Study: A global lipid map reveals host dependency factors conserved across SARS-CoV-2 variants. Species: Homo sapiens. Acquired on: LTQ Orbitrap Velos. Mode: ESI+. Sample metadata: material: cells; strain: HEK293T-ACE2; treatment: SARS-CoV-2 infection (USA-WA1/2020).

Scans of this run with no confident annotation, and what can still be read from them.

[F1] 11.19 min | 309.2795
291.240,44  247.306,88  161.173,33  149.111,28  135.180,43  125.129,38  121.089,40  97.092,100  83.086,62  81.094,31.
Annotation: Best ion formula, uncertain: C20H37O2+. Much of the strong signal is not assigned to this ion.

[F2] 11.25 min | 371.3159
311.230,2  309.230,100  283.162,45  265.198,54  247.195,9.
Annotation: Composition C22H43O4+; not identified further. This scan alone may not settle the call. Much of the strong signal is not assigned to this ion.

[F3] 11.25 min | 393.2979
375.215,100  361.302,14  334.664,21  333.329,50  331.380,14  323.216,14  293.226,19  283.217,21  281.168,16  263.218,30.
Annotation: Composition C22H42NaO4+; not identified further. This ion alone may not settle the call.

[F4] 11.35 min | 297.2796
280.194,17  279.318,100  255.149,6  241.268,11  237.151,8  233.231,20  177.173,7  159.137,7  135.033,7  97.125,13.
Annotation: Best ion formula, uncertain: C19H37O2+. This scan alone may not settle the call. Much of the strong signal is not assigned to this ion.

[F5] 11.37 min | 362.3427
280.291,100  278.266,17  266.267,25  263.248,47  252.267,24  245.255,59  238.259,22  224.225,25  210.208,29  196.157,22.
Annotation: Best ion formula, uncertain: C24H44NO+. This scan alone may not settle the call. Much of the strong signal is not assigned to this ion.

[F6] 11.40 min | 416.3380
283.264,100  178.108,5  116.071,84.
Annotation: Ion C23H46NO5+, likely [M+H]+ of C23H45NO5; structure open.

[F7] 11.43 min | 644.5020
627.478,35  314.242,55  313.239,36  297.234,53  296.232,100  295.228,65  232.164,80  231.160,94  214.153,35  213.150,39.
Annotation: Best ion formula, uncertain: C36H68NO8+. The selected precursor is its M+2 isotope peak.

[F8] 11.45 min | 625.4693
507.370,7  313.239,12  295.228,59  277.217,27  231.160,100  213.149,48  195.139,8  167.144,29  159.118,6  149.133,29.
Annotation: Best ion formula, uncertain: C36H65O8+.

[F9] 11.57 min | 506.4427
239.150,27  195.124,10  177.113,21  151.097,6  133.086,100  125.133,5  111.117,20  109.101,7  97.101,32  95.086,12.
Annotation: [M+NH4]+ of C28H56O6; a weak lead is CCCCCCCCC=CCCCCCCCCOCCOCCOCCOCCOCCO or something close to it. Class: Organooxygen compounds.
Ranked candidates for C28H56O6 [M+NH4]+: CCCCCCCCC=CCCCCCCCCOCCOCCOCCOCCOCCO 0.65; something else 0.35

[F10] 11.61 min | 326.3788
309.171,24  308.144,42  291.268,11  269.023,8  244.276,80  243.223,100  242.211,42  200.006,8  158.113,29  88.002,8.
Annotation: Best ion formula, uncertain: C22H48N+. Much of the strong signal is not assigned to this ion.

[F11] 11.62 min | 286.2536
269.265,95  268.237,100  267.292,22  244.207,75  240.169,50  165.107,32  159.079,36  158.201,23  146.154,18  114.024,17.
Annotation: Precursor loses C3H6 to 244.207. Best ion formula, uncertain: C20H32N+. Much of the strong signal is not assigned to this ion.

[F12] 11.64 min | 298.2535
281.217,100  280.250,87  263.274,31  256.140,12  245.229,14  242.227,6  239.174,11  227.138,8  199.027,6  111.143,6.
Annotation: Best ion formula, uncertain: C21H32N+. This scan alone may not settle the call. Much of the strong signal is not assigned to this ion.

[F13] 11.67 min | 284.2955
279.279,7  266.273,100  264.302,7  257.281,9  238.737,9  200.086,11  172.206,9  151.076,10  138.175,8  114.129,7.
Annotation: Best ion formula, uncertain: C18H38NO+. Much of the strong signal is not assigned to this ion.

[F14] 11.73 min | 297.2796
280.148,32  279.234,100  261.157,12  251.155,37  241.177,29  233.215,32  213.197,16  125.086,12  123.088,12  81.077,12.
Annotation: Best ion formula, uncertain: C19H37O2+. Much of the strong signal is not assigned to this ion.

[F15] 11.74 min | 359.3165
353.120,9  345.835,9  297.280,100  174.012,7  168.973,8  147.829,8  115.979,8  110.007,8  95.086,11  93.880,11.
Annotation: Best ion formula, uncertain: C21H43O4+.
Ranked candidates for C21H42O4 [M+H]+: 2-(2-hydroxyethoxy)ethyl heptadecanoate, CCCCCCCCCCCCCCCCC(=O)OCCOCCO 0.17; 2-(2-hydroxyethoxy)ethyl 3-hexylundecanoate, CCCCCCCCC(CCCCCC)CC(=O)OCCOCCO 0.05; something else 0.78

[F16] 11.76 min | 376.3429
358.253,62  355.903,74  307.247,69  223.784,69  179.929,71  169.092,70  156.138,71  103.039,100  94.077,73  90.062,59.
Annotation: Best ion formula, uncertain: C21H46NO4+.

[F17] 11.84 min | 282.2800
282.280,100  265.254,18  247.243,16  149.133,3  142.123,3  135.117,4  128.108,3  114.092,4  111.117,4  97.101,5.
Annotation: Precursor loses NH3 to 265.254, H2O + NH3 to 247.243. A weak lead: FA 18:1 amide, C18H35NO, [M+H]+.

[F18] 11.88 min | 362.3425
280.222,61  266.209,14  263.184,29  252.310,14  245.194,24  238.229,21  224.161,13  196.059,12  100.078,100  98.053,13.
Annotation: Best ion formula, uncertain: C24H44NO+. Much of the strong signal is not assigned to this ion.

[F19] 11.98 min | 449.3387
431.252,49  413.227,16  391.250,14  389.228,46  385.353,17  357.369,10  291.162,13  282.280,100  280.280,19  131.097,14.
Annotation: Best ion formula, uncertain: C26H45N2O4+. Much of the strong signal is not assigned to this ion.

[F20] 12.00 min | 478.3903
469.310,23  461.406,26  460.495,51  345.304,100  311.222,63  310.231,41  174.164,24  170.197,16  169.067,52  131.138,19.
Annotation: Best ion formula, uncertain: C29H52NO4+.

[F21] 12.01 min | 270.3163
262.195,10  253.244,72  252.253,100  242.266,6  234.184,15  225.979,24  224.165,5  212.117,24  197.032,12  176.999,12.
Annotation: Best ion formula, uncertain: C18H40N+. Much of the strong signal is not assigned to this ion.

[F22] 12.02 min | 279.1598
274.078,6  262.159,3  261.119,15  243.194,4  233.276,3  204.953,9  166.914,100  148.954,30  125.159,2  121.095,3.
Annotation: Composition C16H23O4+; not identified further. This scan alone may not settle the call. Much of the strong signal is not assigned to this ion.

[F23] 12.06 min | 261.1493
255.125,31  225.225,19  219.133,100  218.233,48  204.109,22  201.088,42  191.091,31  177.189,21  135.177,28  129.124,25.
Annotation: Best ion formula, uncertain: C16H21O3+. This scan alone may not settle the call. Much of the strong signal is not assigned to this ion.

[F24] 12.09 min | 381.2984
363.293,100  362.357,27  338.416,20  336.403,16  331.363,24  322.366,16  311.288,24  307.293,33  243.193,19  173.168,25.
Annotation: Composition C21H42NaO4+; not identified further. This ion alone may not settle the call. Much of the strong signal is not assigned to this ion.

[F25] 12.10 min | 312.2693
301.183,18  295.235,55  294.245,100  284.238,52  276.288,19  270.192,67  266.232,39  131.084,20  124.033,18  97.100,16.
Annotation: Precursor loses C2H4 to 284.238.

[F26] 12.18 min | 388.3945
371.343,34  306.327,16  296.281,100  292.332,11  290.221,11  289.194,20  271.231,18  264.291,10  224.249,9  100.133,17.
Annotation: Best ion formula, uncertain: C27H50N+. Much of the strong signal is not assigned to this ion.

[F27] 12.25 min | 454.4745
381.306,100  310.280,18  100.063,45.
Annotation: Composition C28H60N3O+; not identified further. This scan alone may not settle the call. Much of the strong signal is not assigned to this ion.

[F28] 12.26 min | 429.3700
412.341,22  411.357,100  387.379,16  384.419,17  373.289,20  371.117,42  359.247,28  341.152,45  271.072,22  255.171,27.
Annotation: Best ion formula, uncertain: C24H49N2O4+. Much of the strong signal is not assigned to this ion.

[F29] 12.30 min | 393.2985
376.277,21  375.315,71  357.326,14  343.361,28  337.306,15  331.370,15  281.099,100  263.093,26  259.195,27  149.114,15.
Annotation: Best ion formula, uncertain: C22H42NaO4+. This ion alone may not settle the call. Much of the strong signal is not assigned to this ion.

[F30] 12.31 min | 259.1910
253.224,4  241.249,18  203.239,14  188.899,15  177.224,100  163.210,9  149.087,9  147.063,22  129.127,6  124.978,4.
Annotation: Best ion formula, uncertain: C14H27O4+. This scan alone may not settle the call. Much of the strong signal is not assigned to this ion.
